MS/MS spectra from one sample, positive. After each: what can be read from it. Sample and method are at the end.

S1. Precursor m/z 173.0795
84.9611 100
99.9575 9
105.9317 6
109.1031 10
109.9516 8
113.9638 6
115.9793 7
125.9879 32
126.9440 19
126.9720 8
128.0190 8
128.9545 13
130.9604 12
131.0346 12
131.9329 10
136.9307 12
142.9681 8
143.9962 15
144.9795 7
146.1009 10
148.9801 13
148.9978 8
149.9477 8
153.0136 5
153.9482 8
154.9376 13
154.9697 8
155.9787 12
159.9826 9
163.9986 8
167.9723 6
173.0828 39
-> Reads as inorganic or metal-containing ion. This scan alone may not settle the call. RT = 0.6 min

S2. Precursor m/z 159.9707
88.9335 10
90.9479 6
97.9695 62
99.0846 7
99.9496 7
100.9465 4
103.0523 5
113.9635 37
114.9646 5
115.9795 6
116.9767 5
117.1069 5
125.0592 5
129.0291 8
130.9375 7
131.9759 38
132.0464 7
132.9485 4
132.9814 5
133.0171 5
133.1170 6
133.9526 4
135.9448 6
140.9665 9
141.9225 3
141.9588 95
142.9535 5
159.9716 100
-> Reads as inorganic or metal-containing ion. RT = 0.8 min

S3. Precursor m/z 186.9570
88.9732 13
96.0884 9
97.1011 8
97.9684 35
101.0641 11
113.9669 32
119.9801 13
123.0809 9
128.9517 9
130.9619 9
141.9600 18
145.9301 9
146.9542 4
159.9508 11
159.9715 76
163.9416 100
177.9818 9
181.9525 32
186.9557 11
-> Reads as inorganic or metal-containing ion. RT = 1.0 min

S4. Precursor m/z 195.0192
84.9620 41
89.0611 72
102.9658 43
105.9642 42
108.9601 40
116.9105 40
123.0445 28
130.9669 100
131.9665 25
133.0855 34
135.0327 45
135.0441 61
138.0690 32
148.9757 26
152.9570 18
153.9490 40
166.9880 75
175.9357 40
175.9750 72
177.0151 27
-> Reads as inorganic or metal-containing ion. RT = 1.0 min

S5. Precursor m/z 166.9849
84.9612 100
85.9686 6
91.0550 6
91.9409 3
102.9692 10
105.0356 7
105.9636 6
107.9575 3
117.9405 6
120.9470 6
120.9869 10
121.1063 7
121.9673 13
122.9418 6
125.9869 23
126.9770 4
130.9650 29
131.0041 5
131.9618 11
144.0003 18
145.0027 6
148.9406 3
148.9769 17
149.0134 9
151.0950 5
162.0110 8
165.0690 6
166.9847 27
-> Reads as inorganic or metal-containing ion. RT = 1.1 min

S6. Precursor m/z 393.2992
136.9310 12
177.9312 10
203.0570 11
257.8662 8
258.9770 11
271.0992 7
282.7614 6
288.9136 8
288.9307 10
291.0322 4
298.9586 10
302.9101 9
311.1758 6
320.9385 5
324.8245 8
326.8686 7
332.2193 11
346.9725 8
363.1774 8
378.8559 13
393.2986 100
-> The ion is C22H42NaO4+. This ion alone may not settle the call. RT = 1.5 min

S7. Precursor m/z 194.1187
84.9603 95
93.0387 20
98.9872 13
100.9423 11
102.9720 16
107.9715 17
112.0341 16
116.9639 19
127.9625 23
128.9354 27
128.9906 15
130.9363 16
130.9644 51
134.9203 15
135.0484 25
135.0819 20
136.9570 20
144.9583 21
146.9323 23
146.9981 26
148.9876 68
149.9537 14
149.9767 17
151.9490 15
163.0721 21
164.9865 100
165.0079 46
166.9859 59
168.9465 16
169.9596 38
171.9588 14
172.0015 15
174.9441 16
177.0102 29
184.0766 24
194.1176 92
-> Tentative composition C11H16NO2+. This spectrum alone may not be enough to confirm it. Much of the strong signal is not assigned to this ion. RT = 1.6 min

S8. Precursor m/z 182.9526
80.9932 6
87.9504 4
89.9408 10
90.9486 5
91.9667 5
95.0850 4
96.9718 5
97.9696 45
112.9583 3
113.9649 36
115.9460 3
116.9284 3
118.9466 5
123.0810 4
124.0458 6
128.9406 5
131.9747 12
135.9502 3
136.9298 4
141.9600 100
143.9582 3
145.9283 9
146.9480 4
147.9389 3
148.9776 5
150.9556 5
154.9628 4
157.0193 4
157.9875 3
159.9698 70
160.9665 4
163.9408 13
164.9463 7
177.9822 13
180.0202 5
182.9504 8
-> Reads as inorganic or metal-containing ion. RT = 1.7 min

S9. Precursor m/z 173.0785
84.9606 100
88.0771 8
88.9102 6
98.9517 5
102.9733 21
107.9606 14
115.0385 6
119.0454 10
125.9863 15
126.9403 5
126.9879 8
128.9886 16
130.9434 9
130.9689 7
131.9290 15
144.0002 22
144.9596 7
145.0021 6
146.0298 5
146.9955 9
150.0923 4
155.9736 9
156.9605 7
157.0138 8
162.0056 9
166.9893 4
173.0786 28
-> Reads as inorganic or metal-containing ion. This scan alone may not settle the call. RT = 1.9 min

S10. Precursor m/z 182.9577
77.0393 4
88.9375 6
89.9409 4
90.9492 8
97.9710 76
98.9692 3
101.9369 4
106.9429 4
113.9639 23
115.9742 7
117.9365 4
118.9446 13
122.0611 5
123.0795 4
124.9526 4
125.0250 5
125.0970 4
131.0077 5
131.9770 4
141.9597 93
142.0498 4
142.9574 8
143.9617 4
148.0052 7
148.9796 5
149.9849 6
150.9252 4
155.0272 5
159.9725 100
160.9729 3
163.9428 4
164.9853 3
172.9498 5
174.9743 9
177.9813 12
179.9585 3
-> Reads as inorganic or metal-containing ion. RT = 1.9 min

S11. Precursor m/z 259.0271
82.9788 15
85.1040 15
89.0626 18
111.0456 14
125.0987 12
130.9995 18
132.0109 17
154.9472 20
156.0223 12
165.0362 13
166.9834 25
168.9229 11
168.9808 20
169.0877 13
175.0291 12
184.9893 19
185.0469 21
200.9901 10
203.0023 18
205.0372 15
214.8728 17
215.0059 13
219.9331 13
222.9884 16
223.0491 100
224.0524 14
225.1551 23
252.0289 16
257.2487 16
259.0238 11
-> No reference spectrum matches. No confident formula. RT = 2.4 min

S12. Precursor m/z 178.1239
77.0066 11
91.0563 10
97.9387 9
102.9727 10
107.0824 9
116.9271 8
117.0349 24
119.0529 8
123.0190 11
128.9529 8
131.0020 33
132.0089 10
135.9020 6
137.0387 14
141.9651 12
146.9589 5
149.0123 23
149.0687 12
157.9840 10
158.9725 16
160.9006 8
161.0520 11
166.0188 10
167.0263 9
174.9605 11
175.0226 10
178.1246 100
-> Tentative composition C11H16NO+. This spectrum alone may not be enough to confirm it. Much of the strong signal is not assigned to this ion. RT = 3.0 min

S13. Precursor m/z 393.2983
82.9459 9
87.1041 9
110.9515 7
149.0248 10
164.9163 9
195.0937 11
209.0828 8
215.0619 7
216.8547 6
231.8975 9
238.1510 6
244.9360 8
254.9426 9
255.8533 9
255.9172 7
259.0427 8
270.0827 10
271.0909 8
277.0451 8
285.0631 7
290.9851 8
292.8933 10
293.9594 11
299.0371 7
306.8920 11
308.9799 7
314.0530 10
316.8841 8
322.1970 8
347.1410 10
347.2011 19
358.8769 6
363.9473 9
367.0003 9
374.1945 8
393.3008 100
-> The ion is C22H42NaO4+. This ion alone may not settle the call. RT = 3.3 min

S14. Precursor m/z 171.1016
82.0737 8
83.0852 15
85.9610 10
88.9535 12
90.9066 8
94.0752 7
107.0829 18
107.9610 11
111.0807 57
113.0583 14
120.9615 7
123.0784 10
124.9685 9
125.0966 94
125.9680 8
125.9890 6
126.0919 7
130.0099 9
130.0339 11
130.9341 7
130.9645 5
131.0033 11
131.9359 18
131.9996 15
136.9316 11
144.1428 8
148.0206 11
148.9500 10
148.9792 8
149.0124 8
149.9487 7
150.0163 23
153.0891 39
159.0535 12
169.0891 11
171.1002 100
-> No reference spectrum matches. No confident formula. Neutral losses: CH2O2 to 125.0966, C2H4O2 to 111.0807. RT = 3.8 min

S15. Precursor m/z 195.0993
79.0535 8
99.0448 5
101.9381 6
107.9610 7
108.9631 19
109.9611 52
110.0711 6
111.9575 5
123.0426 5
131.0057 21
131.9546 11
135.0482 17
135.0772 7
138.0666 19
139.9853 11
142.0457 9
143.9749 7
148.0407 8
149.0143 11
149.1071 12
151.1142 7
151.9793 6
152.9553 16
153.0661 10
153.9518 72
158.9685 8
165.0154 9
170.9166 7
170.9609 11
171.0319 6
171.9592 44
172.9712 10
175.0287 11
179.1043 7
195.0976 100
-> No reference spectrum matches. No confident formula. RT = 4.5 min

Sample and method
Instrument: maXis 4G
Study design: Plasma from portal vein and peripheral blood of germ-free and specific-pathogen-free mice was profiled to see how the gut microbiota shapes circulating metabolites such as bile acids. Each sample was run undiluted and at 10x dilution.
This injection: run type: blank
Project: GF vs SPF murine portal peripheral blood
